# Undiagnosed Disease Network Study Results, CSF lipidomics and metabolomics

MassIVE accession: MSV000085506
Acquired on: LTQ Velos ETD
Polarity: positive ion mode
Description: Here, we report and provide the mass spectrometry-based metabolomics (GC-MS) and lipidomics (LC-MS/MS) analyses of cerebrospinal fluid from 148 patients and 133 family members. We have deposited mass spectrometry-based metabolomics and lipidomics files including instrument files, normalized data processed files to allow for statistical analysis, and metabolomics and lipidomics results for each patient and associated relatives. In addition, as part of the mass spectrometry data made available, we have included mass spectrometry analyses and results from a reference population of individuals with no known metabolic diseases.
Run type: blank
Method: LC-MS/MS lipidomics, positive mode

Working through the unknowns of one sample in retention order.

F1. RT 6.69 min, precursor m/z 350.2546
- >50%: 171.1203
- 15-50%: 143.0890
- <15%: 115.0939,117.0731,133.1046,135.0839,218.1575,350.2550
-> Tentative formulas, best first: C18H40NOS2+ (score 0.13, explains 82%). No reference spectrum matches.

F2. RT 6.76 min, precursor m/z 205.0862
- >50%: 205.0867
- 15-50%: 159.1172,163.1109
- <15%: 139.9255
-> Ion formula probably C12H13O3+. A better scan would help confirm this.

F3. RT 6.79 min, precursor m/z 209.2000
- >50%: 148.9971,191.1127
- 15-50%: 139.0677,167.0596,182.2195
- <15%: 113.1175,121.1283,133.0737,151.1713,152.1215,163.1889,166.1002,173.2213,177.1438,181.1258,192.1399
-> Likely siloxane background ion. A better scan would help confirm this. Estimated probability 0.93.
